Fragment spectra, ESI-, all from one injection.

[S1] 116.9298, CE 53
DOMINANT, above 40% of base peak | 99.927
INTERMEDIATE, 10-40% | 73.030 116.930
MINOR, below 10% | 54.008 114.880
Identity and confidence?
Reads as inorganic or metal-containing ion. RT 1670 s.

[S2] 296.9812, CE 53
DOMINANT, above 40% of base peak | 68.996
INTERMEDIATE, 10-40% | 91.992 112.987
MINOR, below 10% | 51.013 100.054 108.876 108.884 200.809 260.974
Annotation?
Tentative composition C5H4F6NaO6-. This ion alone may not settle the call. RT 1594 s.

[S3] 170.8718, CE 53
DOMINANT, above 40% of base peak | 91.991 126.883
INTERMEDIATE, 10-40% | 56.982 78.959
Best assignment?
Reads as inorganic or metal-containing ion. RT 1372 s.

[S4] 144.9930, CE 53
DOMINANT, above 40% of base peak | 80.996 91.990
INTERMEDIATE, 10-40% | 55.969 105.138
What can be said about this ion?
Tentative composition C8HO3-. Much of the strong signal is not assigned to this ion. RT 1494 s.

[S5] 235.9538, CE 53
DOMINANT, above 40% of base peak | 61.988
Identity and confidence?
Tentative formulas, best first: C5H3ClN3O4S- (61% of fragment height). RT 1542 s.

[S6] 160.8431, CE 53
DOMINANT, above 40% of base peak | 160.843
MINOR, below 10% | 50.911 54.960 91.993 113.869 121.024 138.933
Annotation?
Reads as inorganic or metal-containing ion. RT 1717 s.

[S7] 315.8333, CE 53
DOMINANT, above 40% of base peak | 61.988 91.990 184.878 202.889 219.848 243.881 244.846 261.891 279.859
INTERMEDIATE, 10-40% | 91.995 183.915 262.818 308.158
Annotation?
Reads as inorganic or metal-containing ion. RT 1683 s.

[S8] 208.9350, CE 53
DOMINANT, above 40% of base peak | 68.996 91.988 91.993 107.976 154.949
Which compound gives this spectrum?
Reads as inorganic or metal-containing ion. RT 1734 s.

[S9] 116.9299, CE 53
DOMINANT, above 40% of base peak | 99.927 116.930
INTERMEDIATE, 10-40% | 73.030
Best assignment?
Reads as inorganic or metal-containing ion. RT 1775 s.

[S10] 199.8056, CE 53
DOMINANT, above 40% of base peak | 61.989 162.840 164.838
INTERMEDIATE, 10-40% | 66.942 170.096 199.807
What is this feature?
Reads as inorganic or metal-containing ion. RT 1940 s.

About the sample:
Acquired on: Thermo Q Exactive Orbitrap
Run type: pooled QC
Sample: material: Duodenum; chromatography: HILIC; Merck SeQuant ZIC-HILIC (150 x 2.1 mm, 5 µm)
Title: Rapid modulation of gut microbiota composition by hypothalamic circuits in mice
